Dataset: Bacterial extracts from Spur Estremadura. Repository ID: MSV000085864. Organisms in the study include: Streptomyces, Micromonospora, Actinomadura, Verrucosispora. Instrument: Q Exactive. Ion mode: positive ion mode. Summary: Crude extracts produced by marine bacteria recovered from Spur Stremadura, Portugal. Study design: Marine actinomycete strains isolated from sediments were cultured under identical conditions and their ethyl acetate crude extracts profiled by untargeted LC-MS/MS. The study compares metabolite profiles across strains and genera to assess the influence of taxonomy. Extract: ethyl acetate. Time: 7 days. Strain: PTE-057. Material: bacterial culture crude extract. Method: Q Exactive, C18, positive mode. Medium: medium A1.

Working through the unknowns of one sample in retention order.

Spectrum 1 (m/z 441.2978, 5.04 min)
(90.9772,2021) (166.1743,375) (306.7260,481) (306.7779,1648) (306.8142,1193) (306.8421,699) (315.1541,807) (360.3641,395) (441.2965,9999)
Best ion formula, uncertain: C26H42NaO4+. This scan alone may not settle the call.

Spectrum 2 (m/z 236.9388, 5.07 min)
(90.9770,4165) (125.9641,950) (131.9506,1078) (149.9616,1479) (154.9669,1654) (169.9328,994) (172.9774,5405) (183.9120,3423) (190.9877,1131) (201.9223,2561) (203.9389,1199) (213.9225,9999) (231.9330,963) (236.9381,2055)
Reads as inorganic or metal-containing ion. Estimated probability 0.80.

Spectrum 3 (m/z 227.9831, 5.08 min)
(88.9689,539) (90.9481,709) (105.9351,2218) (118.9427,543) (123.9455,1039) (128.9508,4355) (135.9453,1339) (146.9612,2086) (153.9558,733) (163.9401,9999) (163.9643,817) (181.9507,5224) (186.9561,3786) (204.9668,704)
Reads as inorganic or metal-containing ion. Estimated probability 0.80.

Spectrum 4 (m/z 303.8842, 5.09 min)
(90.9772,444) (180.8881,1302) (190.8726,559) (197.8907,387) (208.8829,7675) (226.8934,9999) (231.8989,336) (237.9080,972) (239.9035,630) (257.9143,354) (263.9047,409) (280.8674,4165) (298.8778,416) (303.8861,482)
Reads as inorganic or metal-containing ion. Estimated probability 0.80.

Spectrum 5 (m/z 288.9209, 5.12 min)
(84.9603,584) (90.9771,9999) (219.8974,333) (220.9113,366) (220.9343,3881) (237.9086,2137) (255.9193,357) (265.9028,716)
Reads as inorganic or metal-containing ion. Estimated probability 0.80.

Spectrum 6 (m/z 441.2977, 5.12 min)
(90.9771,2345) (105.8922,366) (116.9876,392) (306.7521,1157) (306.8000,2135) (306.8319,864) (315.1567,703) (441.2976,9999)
Best ion formula, uncertain: C26H42NaO4+. This scan alone may not settle the call.

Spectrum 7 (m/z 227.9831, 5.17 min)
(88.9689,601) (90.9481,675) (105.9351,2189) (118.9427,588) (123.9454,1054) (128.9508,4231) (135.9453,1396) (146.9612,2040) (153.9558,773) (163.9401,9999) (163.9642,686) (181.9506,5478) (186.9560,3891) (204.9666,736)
Reads as inorganic or metal-containing ion. Estimated probability 0.80.

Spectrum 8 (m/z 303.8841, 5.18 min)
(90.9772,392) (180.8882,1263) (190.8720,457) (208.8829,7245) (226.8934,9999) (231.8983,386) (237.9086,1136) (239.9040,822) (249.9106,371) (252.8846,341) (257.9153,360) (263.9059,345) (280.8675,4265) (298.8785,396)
Reads as inorganic or metal-containing ion. Estimated probability 0.80.

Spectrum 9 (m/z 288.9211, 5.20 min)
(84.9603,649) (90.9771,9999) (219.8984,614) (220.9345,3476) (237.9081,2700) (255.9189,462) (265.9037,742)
Reads as inorganic or metal-containing ion. Estimated probability 0.80.

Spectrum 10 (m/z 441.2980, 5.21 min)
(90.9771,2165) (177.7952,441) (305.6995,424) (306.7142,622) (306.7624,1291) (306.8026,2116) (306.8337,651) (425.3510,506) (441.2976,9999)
Best ion formula, uncertain: C26H42NaO4+. This scan alone may not settle the call.

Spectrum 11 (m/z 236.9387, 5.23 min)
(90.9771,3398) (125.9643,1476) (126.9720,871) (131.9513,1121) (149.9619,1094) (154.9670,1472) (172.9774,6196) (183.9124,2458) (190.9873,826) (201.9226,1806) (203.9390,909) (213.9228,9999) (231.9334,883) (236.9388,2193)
Reads as inorganic or metal-containing ion. Estimated probability 0.80.

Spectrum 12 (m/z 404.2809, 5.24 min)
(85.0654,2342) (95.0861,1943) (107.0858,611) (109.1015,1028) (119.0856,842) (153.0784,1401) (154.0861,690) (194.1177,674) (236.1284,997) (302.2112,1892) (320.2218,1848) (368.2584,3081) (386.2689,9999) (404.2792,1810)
Best ion formula, uncertain: C24H38NO4+. This scan alone may not settle the call. Estimated probability 0.57.
Peak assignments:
- 85.0654: C5H9O+
- 95.0861: C7H11+
- 107.0858: C8H11+
- 109.1015: C8H13+
- 119.0856: C9H11+
- 153.0784: C8H11NO2+•
- 154.0861: C8H12NO2+
- 194.1177: C11H16NO2+
- 236.1284: C13H18NO3+
- 302.2112: C19H28NO2+
- 320.2218: C19H30NO3+ (C5H8O lost)
- 368.2584: C24H34NO2+ (2 H2O lost)
- 386.2689: C24H36NO3+ (H2O lost)
- 404.2792: C24H38NO4+ (precursor)

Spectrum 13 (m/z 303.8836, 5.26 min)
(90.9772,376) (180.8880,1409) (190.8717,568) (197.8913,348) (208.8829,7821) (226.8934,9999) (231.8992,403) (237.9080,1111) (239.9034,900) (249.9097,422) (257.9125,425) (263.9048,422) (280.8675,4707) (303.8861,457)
Reads as inorganic or metal-containing ion. Estimated probability 0.80.

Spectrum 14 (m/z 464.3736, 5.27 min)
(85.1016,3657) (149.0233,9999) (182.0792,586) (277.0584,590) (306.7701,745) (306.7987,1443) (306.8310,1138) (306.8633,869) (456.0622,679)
C28H50NO4+; most likely C28H46O4 as [M+NH4]+. No structure assigned. Likely class: Benzene and substituted derivatives. Estimated probability 0.74.
Peak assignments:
- 85.1016: C6H13+
- 149.0233: C8H5O3+
Structure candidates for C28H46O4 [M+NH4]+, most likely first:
- Didecyl phthalate, CCCCCCCCCCOC(=O)c1ccccc1C(=O)OCCCCCCCCCC 30%
- other 70%

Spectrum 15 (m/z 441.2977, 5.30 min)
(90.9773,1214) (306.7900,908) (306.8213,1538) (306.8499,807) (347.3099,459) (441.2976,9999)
Best ion formula, uncertain: C26H42NaO4+. This scan alone may not settle the call.

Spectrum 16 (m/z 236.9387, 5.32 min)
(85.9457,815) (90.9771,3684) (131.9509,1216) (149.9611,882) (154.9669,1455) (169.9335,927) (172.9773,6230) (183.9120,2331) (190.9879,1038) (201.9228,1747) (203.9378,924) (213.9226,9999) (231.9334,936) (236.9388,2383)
Reads as inorganic or metal-containing ion. Estimated probability 0.80.

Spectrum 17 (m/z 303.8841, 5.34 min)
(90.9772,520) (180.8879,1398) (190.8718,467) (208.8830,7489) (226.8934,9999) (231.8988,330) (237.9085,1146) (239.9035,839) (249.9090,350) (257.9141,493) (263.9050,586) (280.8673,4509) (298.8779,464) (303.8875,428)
Reads as inorganic or metal-containing ion. Estimated probability 0.80.

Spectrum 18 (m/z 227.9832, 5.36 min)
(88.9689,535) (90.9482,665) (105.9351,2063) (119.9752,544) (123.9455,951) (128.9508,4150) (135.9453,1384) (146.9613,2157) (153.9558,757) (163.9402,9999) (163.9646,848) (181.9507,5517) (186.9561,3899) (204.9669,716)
Reads as inorganic or metal-containing ion. Estimated probability 0.80.

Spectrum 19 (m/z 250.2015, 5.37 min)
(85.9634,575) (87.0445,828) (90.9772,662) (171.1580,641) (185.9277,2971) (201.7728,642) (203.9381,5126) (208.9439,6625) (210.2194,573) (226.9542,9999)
Reads as inorganic or metal-containing ion. Estimated probability 0.80.

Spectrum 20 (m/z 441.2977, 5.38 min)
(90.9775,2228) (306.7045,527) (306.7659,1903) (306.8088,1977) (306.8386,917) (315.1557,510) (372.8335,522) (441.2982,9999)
Best ion formula, uncertain: C26H42NaO4+. This scan alone may not settle the call.

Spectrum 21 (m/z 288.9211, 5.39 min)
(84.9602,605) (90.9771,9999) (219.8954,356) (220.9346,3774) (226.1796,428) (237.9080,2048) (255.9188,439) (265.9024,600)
Reads as inorganic or metal-containing ion. Estimated probability 0.80.

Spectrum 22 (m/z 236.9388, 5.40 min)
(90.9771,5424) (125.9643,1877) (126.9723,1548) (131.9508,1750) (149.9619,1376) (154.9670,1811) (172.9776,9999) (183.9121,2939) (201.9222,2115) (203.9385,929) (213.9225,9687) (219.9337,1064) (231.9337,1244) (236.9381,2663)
Reads as inorganic or metal-containing ion. Estimated probability 0.80.

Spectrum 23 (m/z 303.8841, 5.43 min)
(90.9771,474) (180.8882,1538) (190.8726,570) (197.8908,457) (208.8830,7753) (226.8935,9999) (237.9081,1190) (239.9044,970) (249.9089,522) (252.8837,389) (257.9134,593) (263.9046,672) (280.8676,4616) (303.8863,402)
Reads as inorganic or metal-containing ion. Estimated probability 0.80.

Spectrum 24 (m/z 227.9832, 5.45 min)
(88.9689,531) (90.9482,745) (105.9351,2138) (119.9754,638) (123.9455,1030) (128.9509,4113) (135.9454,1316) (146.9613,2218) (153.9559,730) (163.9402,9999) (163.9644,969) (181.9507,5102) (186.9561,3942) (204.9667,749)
Reads as inorganic or metal-containing ion. Estimated probability 0.80.

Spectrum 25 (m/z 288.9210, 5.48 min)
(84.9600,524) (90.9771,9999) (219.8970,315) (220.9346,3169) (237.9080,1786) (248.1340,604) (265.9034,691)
Reads as inorganic or metal-containing ion. Estimated probability 0.80.

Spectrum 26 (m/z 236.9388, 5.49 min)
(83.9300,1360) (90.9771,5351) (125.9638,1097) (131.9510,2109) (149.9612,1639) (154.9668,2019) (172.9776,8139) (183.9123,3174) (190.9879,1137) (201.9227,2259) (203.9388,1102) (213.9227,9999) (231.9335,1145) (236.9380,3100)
Reads as inorganic or metal-containing ion. Estimated probability 0.80.

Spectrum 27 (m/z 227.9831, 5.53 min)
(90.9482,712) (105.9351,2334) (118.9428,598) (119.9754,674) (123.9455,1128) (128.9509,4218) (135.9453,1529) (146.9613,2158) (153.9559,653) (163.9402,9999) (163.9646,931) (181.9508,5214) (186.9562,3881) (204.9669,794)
Reads as inorganic or metal-containing ion. Estimated probability 0.80.

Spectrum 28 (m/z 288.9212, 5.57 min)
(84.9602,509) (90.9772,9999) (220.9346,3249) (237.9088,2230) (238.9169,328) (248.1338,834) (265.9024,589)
Reads as inorganic or metal-containing ion. Estimated probability 0.80.

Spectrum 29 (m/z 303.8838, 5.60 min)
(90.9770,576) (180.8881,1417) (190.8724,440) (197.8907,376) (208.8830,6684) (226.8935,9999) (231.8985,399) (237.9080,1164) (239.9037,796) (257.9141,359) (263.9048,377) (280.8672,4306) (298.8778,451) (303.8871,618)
Reads as inorganic or metal-containing ion. Estimated probability 0.80.
